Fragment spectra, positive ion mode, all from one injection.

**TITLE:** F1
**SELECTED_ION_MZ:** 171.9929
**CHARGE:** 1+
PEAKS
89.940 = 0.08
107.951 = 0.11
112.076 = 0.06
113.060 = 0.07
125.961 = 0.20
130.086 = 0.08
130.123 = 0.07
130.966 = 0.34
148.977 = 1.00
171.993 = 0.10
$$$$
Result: Reads as inorganic or metal-containing ion. It comes off at 2.4 min.

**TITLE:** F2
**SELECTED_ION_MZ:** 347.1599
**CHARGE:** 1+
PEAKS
241.097 = 0.11 = C14H13N2O2+
315.134 = 1.00 = C17H19N2O4+ (loss of CH4O)
347.160 = 0.50 = precursor
$$$$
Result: [M+H]+ of C18H22N2O5; a weak lead is COc1cc(-c2nc3c(n2O)C(=O)CC(C)(C)C3)cc(OC)c1OC or something close to it. It comes off at 2.5 min.

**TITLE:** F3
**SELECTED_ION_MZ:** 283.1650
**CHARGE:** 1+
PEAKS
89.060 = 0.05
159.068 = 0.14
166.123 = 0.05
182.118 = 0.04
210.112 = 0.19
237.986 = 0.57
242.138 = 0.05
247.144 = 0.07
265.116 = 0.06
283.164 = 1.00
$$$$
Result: Ion formula probably C14H23N2O4+. This ion alone may not settle the call. It comes off at 2.5 min.

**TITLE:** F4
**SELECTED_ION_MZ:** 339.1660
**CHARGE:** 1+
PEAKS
209.056 = 0.03 = C9H9N2O4+
215.792 = 0.08
226.082 = 0.35 = C9H12N3O4+
249.171 = 0.03 = C13H21N4O+ (loss of C2H2O4)
267.182 = 0.07 = C13H23N4O2+ (loss of C2O3)
277.166 = 0.08 = C14H21N4O2+ (loss of CH2O3)
307.129 = 0.03
321.110 = 0.04
321.155 = 0.04 = C15H21N4O4+ (loss of H2O)
339.168 = 1.00 = precursor
$$$$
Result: Ion formula probably C15H23N4O5+. This scan alone may not settle the call. It comes off at 2.5 min.

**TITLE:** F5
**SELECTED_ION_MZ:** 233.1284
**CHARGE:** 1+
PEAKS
81.034 = 0.04 = C5H5O+
173.095 = 0.04
187.112 = 0.04
189.138 = 0.03
205.097 = 0.04 = C11H13N2O2+ (loss of C2H4)
215.081 = 0.07
215.118 = 0.52 = C13H15N2O+ (loss of H2O)
217.806 = 0.08
217.819 = 0.10
233.128 = 1.00 = precursor
$$$$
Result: Ion formula probably C13H17N2O2+. It comes off at 2.6 min.

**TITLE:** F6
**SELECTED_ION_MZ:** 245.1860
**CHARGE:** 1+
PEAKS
86.097 = 1.00 = C5H12N+
245.185 = 0.12 = precursor
$$$$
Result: [M+H]+ of C12H24N2O3; a weak lead is H-Leu-Ile-OH, CCC(C)C(NC(=O)C(N)CC(C)C)C(=O)O or something close to it. Class: Carboxylic acids and derivatives. It comes off at 2.2 min.
Possible structures for C12H24N2O3 [M+H]+ (probability): Isoleucylisoleucine, CCC(C)C(N)C(=O)NC(C(=O)O)C(C)CC (0.06); Leucylleucine, CC(C)CC(N)C(=O)NC(CC(C)C)C(=O)O (0.05); H-Leu-Ile-OH, CCC(C)C(NC(=O)C(N)CC(C)C)C(=O)O (0.05); H-Ile-Leu-OH, CCC(C)C(N)C(=O)NC(CC(C)C)C(=O)O (0.04); other (0.80)

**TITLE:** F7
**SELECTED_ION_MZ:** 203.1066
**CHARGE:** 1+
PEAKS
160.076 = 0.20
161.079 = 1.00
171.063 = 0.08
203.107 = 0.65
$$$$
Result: Ion formula probably C13H15O2+. This ion alone may not settle the call. It comes off at 2.6 min.

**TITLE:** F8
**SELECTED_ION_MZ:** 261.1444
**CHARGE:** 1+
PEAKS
84.045 = 0.18 = C4H6NO+
86.097 = 1.00 = C5H12N+
88.040 = 0.22 = C3H6NO2+
132.102 = 0.47 = C6H14NO2+
146.118 = 0.73 = C7H16NO2+
166.086 = 0.21 = C9H12NO2+ (loss of C2H9NO3)
201.123 = 0.94 = C9H17N2O3+ (loss of C2H4O2)
218.754 = 0.37
243.113 = 0.62
261.145 = 0.30 = precursor
$$$$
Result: Likely formula C11H20N2O5 ([M+H]+, ion C11H21N2O5+). Class: Carboxylic acids and derivatives. It comes off at 2.6 min.
Possible structures for C11H20N2O5 [M+H]+ (probability): COC(=O)C(CC(C)C)NC(=O)C(N)CC(=O)O (0.16); CCC(C)C(NC(=O)C(N)CC(=O)O)C(=O)OC (0.08); CCCC(COC(C)=O)NC(=O)C(N)CC(=O)O (0.04); CC(=O)OCC(NC(=O)C(N)CC(=O)O)C(C)C (0.04); CCCCC(NC(=O)C(N)CC(=O)O)C(=O)OC (0.03); other (0.65)

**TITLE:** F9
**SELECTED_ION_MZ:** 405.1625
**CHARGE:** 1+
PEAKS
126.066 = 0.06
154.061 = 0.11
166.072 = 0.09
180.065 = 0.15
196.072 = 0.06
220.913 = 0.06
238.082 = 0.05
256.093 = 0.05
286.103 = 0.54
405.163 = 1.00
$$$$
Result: Small ions: 166.072 C6H8N5O+, 154.061 C6H8N3O2+, 126.066 C5H8N3O+. Formula candidates: C16H21N8O5+ (85% of fragment height). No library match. It comes off at 2.6 min.

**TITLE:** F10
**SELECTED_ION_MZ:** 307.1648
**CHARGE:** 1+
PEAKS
142.999 = 0.04
205.097 = 0.08 = C11H13N2O2+
229.097 = 0.04 = C13H13N2O2+ (loss of C3H10O2)
230.081 = 0.03 = C13H12NO3+ (loss of C3H11NO)
247.108 = 0.05 = C13H15N2O3+ (loss of C3H8O)
263.139 = 0.05 = C14H19N2O3+ (loss of C2H4O)
275.139 = 0.06 = C15H19N2O3+ (loss of CH4O)
289.118 = 0.16
289.155 = 0.06 = C16H21N2O3+ (loss of H2O)
307.165 = 1.00 = precursor
$$$$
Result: Ion formula probably C16H23N2O4+. It comes off at 2.5 min.

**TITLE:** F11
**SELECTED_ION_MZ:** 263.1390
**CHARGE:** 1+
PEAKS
116.071 = 0.03 = C5H10NO2+
203.081 = 0.11 = C11H11N2O2+ (loss of C3H8O)
203.118 = 0.03 = C12H15N2O+ (loss of C2H4O2)
215.118 = 0.04 = C13H15N2O+ (loss of CH4O2)
231.077 = 0.03
231.113 = 0.10 = C13H15N2O2+ (loss of CH4O)
245.092 = 0.17
245.128 = 0.19 = C14H17N2O2+ (loss of H2O)
246.097 = 0.04
263.138 = 1.00 = precursor
$$$$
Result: Likely formula C14H18N2O3 ([M+H]+, ion C14H19N2O3+). Class: Carboxylic acids and derivatives. It comes off at 2.3 min.

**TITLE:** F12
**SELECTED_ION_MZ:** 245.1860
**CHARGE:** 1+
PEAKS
86.097 = 1.00 = C5H12N+
132.102 = 0.04 = C6H14NO2+
227.118 = 0.09
245.185 = 0.16 = precursor
$$$$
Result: [M+H]+ of C12H24N2O3; a weak lead is H-Leu-Ile-OH, CCC(C)C(NC(=O)C(N)CC(C)C)C(=O)O or something close to it. It comes off at 2.6 min.
Possible structures for C12H24N2O3 [M+H]+ (probability): Isoleucylisoleucine, CCC(C)C(N)C(=O)NC(C(=O)O)C(C)CC (0.06); Leucylleucine, CC(C)CC(N)C(=O)NC(CC(C)C)C(=O)O (0.05); H-Leu-Ile-OH, CCC(C)C(NC(=O)C(N)CC(C)C)C(=O)O (0.05); H-Ile-Leu-OH, CCC(C)C(N)C(=O)NC(CC(C)C)C(=O)O (0.04); other (0.80)

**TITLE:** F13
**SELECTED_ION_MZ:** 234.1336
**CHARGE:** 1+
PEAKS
72.045 = 0.22 = C3H6NO+
110.060 = 0.50 = C6H8NO+
114.055 = 0.29 = C5H8NO2+
116.071 = 0.27 = C5H10NO2+
128.071 = 0.55 = C6H10NO2+
152.071 = 0.43 = C8H10NO2+ (loss of C2H10O3)
160.097 = 0.21 = C7H14NO3+ (loss of C3H6O2)
170.081 = 0.21 = C8H12NO3+ (loss of C2H8O2)
188.003 = 1.00
202.107 = 0.93 = C9H16NO4+ (loss of CH4O)
$$$$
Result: Likely formula C10H19NO5 ([M+H]+, ion C10H20NO5+). Class: Organooxygen compounds. It comes off at 2.7 min.

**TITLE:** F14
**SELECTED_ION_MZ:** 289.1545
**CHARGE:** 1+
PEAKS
176.092 = 0.07
229.134 = 0.06 = C14H17N2O+ (loss of C2H4O2)
257.128 = 1.00 = C15H17N2O2+ (loss of CH4O)
289.155 = 0.43 = precursor
$$$$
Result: [M+H]+ of C16H20N2O3; a weak lead is COC(=O)c1ccc(C)cc1C1=NC(C)(C(C)C)C(=O)N1 or something close to it. It comes off at 2.4 min.
Possible structures for C16H20N2O3 [M+H]+ (probability): COC(=O)c1ccc(C)cc1C1=NC(C)(C(C)C)C(=O)N1 (0.31); Imazamethabenz methyl (meta), COC(=O)c1cc(C)ccc1C1=NC(C)(C(C)C)C(=O)N1 (0.16); Rollipyrrole, C=CC1=C(C)C(=O)NC1(C=C1NC(=O)C(CC)=C1C)OC (0.06); CCC1=C(C)C(=O)NC1=Cc1[nH]c(C)c(C(=O)OC)c1C (0.04); other (0.43)

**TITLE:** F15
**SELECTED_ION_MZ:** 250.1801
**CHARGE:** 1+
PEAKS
91.055 = 0.19 = C7H7+
115.076 = 0.12 = C6H11O2+
158.118 = 0.08 = C8H16NO2+ (loss of C7H8)
204.102 = 0.02
218.081 = 0.01
218.117 = 0.03
219.064 = 0.06
232.096 = 0.06
232.133 = 0.05
250.180 = 1.00 = precursor
$$$$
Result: Likely formula C15H24NO2 ([M]+, ion C15H24NO2+). It comes off at 2.6 min.
Possible structures for C15H24NO2 [M]+ (probability): COC(=O)CCCC[N+](C)(C)Cc1ccccc1 (in silico) (0.08); C[N+](C)(CCCCCC(=O)O)Cc1ccccc1 (in silico) (0.03); benzyl-dimethyl-(3-propanoyloxypropyl)azanium, CCC(=O)OCCC[N+](C)(C)Cc1ccccc1 (0.03); other (0.86)

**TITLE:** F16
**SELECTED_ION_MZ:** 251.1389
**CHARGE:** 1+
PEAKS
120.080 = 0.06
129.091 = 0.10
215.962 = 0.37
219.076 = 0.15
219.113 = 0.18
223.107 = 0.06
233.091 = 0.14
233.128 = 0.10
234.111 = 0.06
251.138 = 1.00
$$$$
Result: Ion formula probably C13H19N2O3+. It comes off at 2.3 min.

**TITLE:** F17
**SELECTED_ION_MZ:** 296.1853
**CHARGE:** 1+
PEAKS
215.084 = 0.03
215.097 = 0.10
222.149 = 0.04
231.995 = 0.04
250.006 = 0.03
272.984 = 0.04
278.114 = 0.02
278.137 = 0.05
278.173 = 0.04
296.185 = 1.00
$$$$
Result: Ion formula probably C16H26NO4+. It comes off at 2.2 min.

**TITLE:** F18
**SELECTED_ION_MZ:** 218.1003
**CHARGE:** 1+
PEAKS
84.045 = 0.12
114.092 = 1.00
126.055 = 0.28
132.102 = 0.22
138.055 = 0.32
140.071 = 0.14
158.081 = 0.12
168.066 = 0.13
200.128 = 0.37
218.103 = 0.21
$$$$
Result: Small ions: 132.102 C6H14NO2+. No confident formula. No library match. It comes off at 2.7 min.

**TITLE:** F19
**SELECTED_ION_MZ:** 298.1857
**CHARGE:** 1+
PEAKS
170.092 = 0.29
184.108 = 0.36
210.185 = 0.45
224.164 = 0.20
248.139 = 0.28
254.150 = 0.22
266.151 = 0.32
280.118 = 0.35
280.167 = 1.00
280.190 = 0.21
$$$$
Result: Small ions: 170.092 C7H12N3O2+. No confident formula. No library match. It comes off at 2.6 min.

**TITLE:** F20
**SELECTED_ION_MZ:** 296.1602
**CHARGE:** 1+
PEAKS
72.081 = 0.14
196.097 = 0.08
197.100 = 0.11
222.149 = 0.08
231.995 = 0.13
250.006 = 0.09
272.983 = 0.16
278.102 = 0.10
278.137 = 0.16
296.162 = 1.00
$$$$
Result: Ion formula probably C14H22N3O4+. This ion alone may not settle the call. It comes off at 2.4 min.

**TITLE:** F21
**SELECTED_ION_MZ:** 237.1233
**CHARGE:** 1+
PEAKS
120.081 = 1.00 = C8H10N+
177.102 = 0.46 = C10H13N2O+ (loss of C2H4O2)
180.102 = 0.83 = C10H14NO2+ (loss of C2H3NO)
205.097 = 0.05 = C11H13N2O2+ (loss of CH4O)
237.123 = 0.40 = precursor
$$$$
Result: [M+H]+ of C12H16N2O3; a weak lead is methyl (2S)-2-[(2-aminoacetyl)amino]-3-phenylpropanoate, COC(=O)C(Cc1ccccc1)NC(=O)CN or something close to it. Class: Carboxylic acids and derivatives. It comes off at 2.4 min.
Possible structures for C12H16N2O3 [M+H]+ (probability): methyl (2S)-2-[(2-aminoacetyl)amino]-3-phenylpropanoate, COC(=O)C(Cc1ccccc1)NC(=O)CN (0.44); other (0.56)

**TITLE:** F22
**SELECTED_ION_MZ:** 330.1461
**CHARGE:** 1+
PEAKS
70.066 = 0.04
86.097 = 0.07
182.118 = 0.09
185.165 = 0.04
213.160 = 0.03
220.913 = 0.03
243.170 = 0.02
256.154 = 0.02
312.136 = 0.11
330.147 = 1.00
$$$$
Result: Mass differences fit H2O to 312.136. Small ions: 86.097 C5H12N+. Formula candidates: C15H25NO5P+ (48% of fragment height). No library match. It comes off at 2.6 min.

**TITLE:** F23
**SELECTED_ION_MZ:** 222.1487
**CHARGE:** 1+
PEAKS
68.050 = 0.04 = C4H6N+
108.081 = 0.09 = C7H10N+
122.097 = 0.04 = C8H12N+
150.091 = 0.21 = C9H12NO+ (loss of C4H8O)
176.107 = 0.21 = C11H14NO+ (loss of C2H6O)
179.107 = 0.04 = C11H15O2+ (loss of C2H5N)
204.102 = 0.35
204.138 = 0.06 = C13H18NO+ (loss of H2O)
215.834 = 0.05
222.149 = 1.00 = precursor
$$$$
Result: The ion is C13H20NO2+. It comes off at 2.3 min.

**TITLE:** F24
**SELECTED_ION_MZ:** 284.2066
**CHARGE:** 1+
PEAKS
89.060 = 0.36 = C4H9O2+
133.086 = 0.30 = C6H13O3+
210.149 = 0.13
220.902 = 0.10
220.919 = 0.06
239.149 = 1.00 = C10H23O6+ (loss of C2H7N)
266.102 = 0.08
266.138 = 0.11
266.152 = 0.11
266.175 = 0.28
$$$$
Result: Likely formula C12H26O6 ([M+NH4]+, ion C12H30NO6+). Class: Organooxygen compounds. It comes off at 2.4 min.
Possible structures for C12H26O6 [M+NH4]+ (probability): 3,6,9,12,15-Pentaoxaheptadecan-1-ol, CCOCCOCCOCCOCCOCCO (0.22); other (0.78)

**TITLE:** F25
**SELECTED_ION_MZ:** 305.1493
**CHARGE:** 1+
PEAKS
126.055 = 0.04 = C6H8NO2+
191.081 = 0.04 = C10H11N2O2+
214.071 = 0.08
218.048 = 0.09
245.129 = 0.04 = C14H17N2O2+ (loss of C2H4O2)
273.107 = 0.06
273.123 = 0.28 = C15H17N2O3+ (loss of CH4O)
287.103 = 0.04
287.140 = 0.08 = C16H19N2O3+ (loss of H2O)
305.149 = 1.00 = precursor
$$$$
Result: Likely formula C16H20N2O4 ([M+H]+, ion C16H21N2O4+). It comes off at 2.4 min.

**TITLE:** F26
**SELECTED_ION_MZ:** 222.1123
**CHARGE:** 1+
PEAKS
147.068 = 0.03
150.091 = 0.03 = C9H12NO+ (loss of C3H4O2)
162.077 = 0.16
176.107 = 0.29 = C11H14NO+ (loss of CH2O2)
190.086 = 0.05 = C11H12NO2+ (loss of CH4O)
190.123 = 0.05
204.102 = 0.50 = C12H14NO2+ (loss of H2O)
204.138 = 0.03
222.112 = 1.00 = precursor
$$$$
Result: Likely formula C12H15NO3 ([M+H]+, ion C12H16NO3+). It comes off at 2.3 min.

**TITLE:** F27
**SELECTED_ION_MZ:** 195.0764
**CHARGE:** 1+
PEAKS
89.060 = 0.23
107.071 = 0.02
109.959 = 0.08
121.029 = 0.03 = C7H5O2+ (loss of C2H6N2O)
133.086 = 0.06
138.066 = 0.12
153.948 = 0.02
167.081 = 0.53 = C8H11N2O2+ (loss of CO)
171.959 = 0.02
195.076 = 1.00 = precursor
$$$$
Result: Likely formula C9H10N2O3 ([M+H]+, ion C9H11N2O3+). It comes off at 2.2 min.

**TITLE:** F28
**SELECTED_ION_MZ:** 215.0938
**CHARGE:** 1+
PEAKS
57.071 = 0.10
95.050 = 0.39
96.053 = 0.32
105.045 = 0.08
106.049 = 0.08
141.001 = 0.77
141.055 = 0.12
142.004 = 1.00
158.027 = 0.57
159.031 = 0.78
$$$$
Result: Mass differences fit C4H8 to 159.031. Small ions: 105.045 C6H5N2+, 95.050 C6H7O+. No confident formula. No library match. It comes off at 2.7 min.

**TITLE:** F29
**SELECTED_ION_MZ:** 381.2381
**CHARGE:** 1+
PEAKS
95.086 = 0.03 = C7H11+
105.070 = 0.15 = C8H9+
109.102 = 0.05 = C8H13+
119.086 = 0.10 = C9H11+
201.164 = 0.03 = C15H21+
218.059 = 0.05
229.159 = 0.07 = C16H21O+
246.185 = 0.12 = C16H24NO+
363.156 = 0.04
381.238 = 1.00 = precursor
$$$$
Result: Ion formula probably C20H33N2O5+. This ion alone may not settle the call. It comes off at 2.5 min.

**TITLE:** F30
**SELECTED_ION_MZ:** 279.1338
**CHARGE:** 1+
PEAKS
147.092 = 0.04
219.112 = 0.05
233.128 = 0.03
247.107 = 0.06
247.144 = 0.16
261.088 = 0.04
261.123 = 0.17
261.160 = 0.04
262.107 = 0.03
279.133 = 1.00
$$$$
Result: Ion formula probably C14H19N2O4+. It comes off at 2.5 min.

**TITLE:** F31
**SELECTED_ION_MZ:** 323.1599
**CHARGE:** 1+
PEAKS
220.909 = 0.06
259.108 = 0.06 = C14H15N2O3+ (loss of C2H8O2)
273.123 = 0.10 = C15H17N2O3+ (loss of CH6O2)
277.119 = 0.08 = C14H17N2O4+ (loss of C2H6O)
287.103 = 0.05
291.099 = 0.06
291.134 = 0.28 = C15H19N2O4+ (loss of CH4O)
305.114 = 0.25
305.150 = 0.16 = C16H21N2O4+ (loss of H2O)
323.160 = 1.00 = precursor
$$$$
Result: Ion formula probably C16H23N2O5+. It comes off at 2.7 min.

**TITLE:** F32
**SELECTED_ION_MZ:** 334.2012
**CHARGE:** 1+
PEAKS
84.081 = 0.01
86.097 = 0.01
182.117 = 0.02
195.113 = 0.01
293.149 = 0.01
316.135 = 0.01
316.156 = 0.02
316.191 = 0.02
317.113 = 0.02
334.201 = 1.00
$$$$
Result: Ion formula probably C19H28NO4+. It comes off at 2.5 min.

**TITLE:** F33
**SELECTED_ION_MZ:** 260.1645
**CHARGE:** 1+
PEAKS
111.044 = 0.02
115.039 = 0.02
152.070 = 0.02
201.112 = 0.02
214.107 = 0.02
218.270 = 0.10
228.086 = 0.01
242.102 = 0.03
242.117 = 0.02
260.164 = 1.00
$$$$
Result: Ion formula probably C16H22NO2+. It comes off at 2.4 min.

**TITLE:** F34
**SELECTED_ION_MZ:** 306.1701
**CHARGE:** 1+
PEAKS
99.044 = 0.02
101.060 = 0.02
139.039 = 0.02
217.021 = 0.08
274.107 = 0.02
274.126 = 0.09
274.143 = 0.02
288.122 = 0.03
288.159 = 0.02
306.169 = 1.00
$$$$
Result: Ion formula probably C17H24NO4+. It comes off at 2.3 min.

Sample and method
Source given for the study: environmental samples
Sample: material: algae extract 15% in marine DOM; method: laboratory 8; extract: PPL solid-phase extraction
Project: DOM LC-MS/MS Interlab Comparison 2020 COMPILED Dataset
